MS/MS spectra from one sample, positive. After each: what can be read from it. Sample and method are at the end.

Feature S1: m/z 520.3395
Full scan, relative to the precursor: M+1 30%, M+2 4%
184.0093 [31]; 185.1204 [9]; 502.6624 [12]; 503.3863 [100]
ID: Tentative composition C26H51NO7P+. A better scan would help confirm this. Much of the strong signal is not assigned to this ion. RT 81.7 min. Energy setting: 35.

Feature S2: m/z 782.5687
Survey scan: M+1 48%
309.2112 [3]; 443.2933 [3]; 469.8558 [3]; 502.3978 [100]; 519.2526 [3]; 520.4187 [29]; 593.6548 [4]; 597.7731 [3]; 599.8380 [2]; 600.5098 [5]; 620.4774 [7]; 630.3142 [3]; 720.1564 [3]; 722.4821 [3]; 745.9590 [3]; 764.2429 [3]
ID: Tentative composition C44H81NO8P+. A better scan would help confirm this. RT 81.8 min. Energy setting: 35.

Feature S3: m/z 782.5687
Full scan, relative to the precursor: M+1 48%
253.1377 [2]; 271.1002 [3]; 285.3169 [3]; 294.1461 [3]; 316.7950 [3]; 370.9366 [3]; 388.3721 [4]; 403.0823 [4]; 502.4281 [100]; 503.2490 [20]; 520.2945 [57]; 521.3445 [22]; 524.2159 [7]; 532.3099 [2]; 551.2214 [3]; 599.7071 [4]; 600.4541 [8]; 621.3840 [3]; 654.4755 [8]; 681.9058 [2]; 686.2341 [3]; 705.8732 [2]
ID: Tentative composition C44H81NO8P+. RT 81.8 min. Energy setting: 35.

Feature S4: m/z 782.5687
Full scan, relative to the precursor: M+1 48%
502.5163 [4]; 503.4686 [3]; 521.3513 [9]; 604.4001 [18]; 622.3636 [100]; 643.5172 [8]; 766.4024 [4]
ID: Tentative composition C44H81NO8P+. Much of the strong signal is not assigned to this ion. RT 81.8 min. Energy setting: 35.

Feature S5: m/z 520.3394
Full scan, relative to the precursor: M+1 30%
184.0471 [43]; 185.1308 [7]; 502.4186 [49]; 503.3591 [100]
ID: Tentative composition C26H51NO7P+. A better scan would help confirm this. Much of the strong signal is not assigned to this ion. RT 81.8 min. Energy setting: 35.

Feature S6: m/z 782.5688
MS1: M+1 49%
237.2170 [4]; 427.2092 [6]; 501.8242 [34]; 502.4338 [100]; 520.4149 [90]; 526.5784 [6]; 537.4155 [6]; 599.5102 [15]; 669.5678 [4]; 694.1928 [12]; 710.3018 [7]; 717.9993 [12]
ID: Tentative composition C44H81NO8P+. A better scan would help confirm this. RT 81.8 min. Energy setting: 35.

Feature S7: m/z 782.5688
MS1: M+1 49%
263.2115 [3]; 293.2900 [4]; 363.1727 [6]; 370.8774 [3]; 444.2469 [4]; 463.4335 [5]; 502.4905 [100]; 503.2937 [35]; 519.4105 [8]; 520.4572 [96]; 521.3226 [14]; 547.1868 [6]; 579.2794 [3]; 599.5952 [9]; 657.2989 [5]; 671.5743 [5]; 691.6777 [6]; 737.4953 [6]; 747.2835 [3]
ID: Tentative composition C44H81NO8P+. RT 81.8 min. Energy setting: 35.

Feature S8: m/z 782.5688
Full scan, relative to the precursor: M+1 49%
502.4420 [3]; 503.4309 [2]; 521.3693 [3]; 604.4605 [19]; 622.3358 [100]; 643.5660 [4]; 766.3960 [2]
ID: Tentative composition C44H81NO8P+. Much of the strong signal is not assigned to this ion. RT 81.9 min. Energy setting: 35.

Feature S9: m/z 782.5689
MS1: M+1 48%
489.3561 [3]; 491.6991 [3]; 502.4579 [100]; 520.4086 [40]; 599.4438 [9] [C34H64O6P+]; 633.4450 [9]; 657.2195 [7]; 722.3349 [4]; 723.4418 [4]; 754.4766 [5]; 763.5407 [3]; 764.7811 [5]
ID: Tentative composition C44H81NO8P+. A better scan would help confirm this. RT 81.9 min. Energy setting: 35.

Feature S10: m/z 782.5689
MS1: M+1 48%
393.2964 [3]; 444.2940 [6]; 446.0169 [4]; 455.4030 [4]; 502.3911 [100] [C31H52NO4+]; 503.5296 [9]; 505.2101 [4]; 520.4165 [98]; 521.4316 [11] [C29H62O5P+]; 535.3153 [2]; 569.3051 [2]; 599.4800 [5]; 600.3947 [2]; 631.3934 [3]; 669.4706 [6]; 709.1432 [4]; 737.3458 [3]; 751.2066 [3]
ID: Tentatively the lipid PC 36:4 (C44H80NO8P, [M+H]+). A better scan would help confirm this. RT 81.9 min. Energy setting: 35.

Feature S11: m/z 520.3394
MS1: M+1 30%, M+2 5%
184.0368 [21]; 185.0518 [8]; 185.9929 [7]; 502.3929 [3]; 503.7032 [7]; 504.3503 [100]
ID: Tentative composition C26H51NO7P+. Much of the strong signal is not assigned to this ion. RT 81.9 min. Energy setting: 35.

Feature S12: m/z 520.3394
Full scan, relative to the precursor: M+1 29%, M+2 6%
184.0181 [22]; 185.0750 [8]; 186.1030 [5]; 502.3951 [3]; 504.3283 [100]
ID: Tentative composition C26H51NO7P+. A better scan would help confirm this. Much of the strong signal is not assigned to this ion. RT 82.0 min. Energy setting: 35.

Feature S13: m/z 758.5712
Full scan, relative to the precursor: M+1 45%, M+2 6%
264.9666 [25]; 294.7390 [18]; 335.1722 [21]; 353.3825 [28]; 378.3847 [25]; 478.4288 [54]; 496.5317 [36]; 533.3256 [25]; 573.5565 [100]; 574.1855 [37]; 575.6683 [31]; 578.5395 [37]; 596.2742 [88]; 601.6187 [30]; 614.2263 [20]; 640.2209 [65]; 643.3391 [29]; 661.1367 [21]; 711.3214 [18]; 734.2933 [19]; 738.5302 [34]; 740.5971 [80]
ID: Tentative composition C42H81NO8P+. A better scan would help confirm this. Much of the strong signal is not assigned to this ion. RT 82.0 min. Energy setting: 35.

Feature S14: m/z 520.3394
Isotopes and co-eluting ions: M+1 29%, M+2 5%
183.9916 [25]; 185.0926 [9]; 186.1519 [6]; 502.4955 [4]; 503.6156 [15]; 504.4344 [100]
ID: Tentative composition C26H51NO7P+. A better scan would help confirm this. Much of the strong signal is not assigned to this ion. RT 82.1 min. Energy setting: 35.

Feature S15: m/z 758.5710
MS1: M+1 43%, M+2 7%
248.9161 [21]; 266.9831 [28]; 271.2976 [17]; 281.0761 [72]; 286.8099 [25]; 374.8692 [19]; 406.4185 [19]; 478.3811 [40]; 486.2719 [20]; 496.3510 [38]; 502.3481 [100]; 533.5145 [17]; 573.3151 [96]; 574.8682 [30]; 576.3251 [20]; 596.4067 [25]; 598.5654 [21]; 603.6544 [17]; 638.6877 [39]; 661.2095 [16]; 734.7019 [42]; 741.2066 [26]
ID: Tentative composition C42H81NO8P+. A better scan would help confirm this. Much of the strong signal is not assigned to this ion. RT 82.1 min. Energy setting: 35.

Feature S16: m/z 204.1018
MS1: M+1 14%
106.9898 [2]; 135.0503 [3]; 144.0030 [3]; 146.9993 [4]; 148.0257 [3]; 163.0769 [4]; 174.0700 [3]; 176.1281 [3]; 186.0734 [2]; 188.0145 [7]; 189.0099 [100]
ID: Ion formula C12H14NO2+; adduct and structure open. A better scan would help confirm this. Much of the strong signal is not assigned to this ion. RT 82.2 min. Energy setting: 35.

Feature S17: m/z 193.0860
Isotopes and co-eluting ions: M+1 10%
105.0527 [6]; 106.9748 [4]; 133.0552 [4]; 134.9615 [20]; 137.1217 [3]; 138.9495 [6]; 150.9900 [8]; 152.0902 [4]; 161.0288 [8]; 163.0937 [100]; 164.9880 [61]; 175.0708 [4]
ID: Tentative composition C11H13O3+. Much of the strong signal is not assigned to this ion. RT 82.2 min. Energy setting: 35.

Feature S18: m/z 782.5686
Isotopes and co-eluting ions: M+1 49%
502.3563 [100] [C31H51O3P+•]; 519.7202 [10]; 520.4606 [52]; 599.3316 [8]; 738.9352 [2]; 765.4498 [3]
ID: Tentative composition C44H81NO8P+. RT 82.3 min. Energy setting: 35.

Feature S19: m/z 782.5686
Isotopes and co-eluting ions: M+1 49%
402.8480 [3]; 502.3652 [100] [C27H53NO5P+]; 503.3676 [19]; 520.4473 [43] [C29H63NO4P+]; 521.4771 [9]; 546.8690 [2]; 598.8942 [5]; 599.5789 [14] [C41H75O2+]; 600.7230 [7]; 651.1502 [4]
ID: Tentatively the lipid PC 36:4 (C44H80NO8P, [M+H]+). A better scan would help confirm this. RT 82.3 min. Energy setting: 35.

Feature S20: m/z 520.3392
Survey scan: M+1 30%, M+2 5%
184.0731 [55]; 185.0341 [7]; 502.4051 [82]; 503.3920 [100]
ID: Tentative composition C26H51NO7P+. Much of the strong signal is not assigned to this ion. RT 82.3 min. Energy setting: 35.

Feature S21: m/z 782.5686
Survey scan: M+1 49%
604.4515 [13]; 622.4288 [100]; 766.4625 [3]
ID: Tentative composition C44H81NO8P+. RT 82.3 min. Energy setting: 35.

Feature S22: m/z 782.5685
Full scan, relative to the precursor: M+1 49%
502.4708 [79]; 520.3569 [100] [C30H51NO4P+]; 561.7388 [6]; 599.4088 [21] [C33H60O7P+]; 763.4567 [10]; 764.5075 [7]
ID: Tentatively the lipid PC 36:4 (C44H80NO8P, [M+H]+). RT 82.3 min. Energy setting: 35.

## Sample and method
Listed for the study as a whole: Petroselinum crispum, blank sample
Mass spectrometer: LTQ-FT (Thermo Fisher Scientific)
Sample metadata: cultivar: Paramount; tissue: shoot; treatment: greenhouse grown, 34S labeled; organism: Petroselinum crispum
Study: LC-MS analysis of parsley
Accession: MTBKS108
